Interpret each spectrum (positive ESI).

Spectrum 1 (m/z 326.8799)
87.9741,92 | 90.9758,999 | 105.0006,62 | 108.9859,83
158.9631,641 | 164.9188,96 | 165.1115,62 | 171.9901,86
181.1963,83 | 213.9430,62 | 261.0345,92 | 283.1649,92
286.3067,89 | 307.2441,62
Likely inorganic or metal-containing ion. This scan alone may not settle the call. Confidence 0.78. RT = 597 s

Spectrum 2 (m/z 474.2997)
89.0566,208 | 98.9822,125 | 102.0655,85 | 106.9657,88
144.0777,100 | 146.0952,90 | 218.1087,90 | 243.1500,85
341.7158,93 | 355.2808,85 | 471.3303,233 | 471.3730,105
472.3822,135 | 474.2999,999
By mass alone: 146.0952 C10H12N+, 102.0655 C3H8N3O+. RT = 444 s

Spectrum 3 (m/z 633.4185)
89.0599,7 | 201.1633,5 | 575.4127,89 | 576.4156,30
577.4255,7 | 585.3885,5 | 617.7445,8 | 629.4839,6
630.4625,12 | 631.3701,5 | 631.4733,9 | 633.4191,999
Fragments: 201.1633 C15H21+, 89.0599 C4H9O2+. Likely CCCCCCCCCCCCCOCCOCCOCCOCCOCCOCCOCCOCCOCC(=O)O or a close isomer (C31H62O11, [M+Na]+). Confidence 0.77. RT = 416 s.
Chance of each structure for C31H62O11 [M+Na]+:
- CCCCCCCCCCCCCOCCOCCOCCOCCOCCOCCOCCOCCOCC(=O)O, p=77%
- not listed, p=23%

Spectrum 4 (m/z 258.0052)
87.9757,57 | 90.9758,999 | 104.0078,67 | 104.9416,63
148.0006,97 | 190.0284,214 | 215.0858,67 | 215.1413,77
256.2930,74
Likely inorganic or metal-containing ion. This scan alone may not settle the call. Confidence 0.67. RT = 617 s

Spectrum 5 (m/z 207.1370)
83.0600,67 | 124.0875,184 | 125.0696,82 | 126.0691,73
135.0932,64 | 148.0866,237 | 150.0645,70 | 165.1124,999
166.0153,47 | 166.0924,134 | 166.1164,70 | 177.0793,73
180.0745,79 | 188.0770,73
Tentative composition C13H19O2+. May be an in-source fragment. Some main peaks are unassigned, so the spectrum may be mixed. RT = 564 s

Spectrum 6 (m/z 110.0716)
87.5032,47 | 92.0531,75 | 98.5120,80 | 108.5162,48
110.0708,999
Tentative composition C5H8N3+. This scan alone may not settle the call. RT = 565 s

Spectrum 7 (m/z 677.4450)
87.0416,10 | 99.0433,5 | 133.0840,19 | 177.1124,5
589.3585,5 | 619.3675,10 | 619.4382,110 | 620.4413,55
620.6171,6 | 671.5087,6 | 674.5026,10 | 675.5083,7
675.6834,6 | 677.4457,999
[M+Na]+ of C33H66O12; a weak lead is CCCCCCCCCCCCCOCCOCCOCCOCCOCCOCCOCCOCCOCCOCC(=O)O or something close to it. This ion alone may not settle the call. Confidence 0.55. RT = 415 s

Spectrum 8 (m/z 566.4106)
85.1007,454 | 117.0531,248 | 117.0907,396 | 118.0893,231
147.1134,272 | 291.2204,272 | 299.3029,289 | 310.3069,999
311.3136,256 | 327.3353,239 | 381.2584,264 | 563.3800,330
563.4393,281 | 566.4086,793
By mass alone: 117.0907 C6H13O2+, 85.1007 C6H13+. RT = 513 s

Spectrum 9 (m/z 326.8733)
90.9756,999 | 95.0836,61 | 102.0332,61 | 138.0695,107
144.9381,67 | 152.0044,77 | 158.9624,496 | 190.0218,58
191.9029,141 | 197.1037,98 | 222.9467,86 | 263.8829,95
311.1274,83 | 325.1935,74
Likely inorganic or metal-containing ion. This scan alone may not settle the call. Confidence 0.78. RT = 583 s

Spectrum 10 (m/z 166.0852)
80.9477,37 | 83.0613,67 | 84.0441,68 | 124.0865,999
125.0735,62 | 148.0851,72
Tentative composition C9H12NO2+. This scan alone may not settle the call. RT = 601 s

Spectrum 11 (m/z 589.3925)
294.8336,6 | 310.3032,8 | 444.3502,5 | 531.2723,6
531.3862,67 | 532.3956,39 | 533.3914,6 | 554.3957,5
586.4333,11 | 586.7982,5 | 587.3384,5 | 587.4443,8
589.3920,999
Likely CCCCCCCCCCCCCOCCOCCOCCOCCOCCOCCOCCOCC(=O)O or a close isomer (C29H58O10, [M+Na]+). This scan alone may not settle the call. Confidence 0.74. RT = 417 s.
Chance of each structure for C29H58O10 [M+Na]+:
- CCCCCCCCCCCCCOCCOCCOCCOCCOCCOCCOCCOCC(=O)O, p=74%
- not listed, p=26%

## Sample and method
Organism or sample type: Homo sapiens
Instrument: maXis impact HD
Material: stool (fecal swab)
Method: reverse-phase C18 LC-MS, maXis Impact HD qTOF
Extract: 90% ethanol-water
Project: American Gut Phase 1 - Metabolomics
Keywords: human, stool, fecal, metabolome
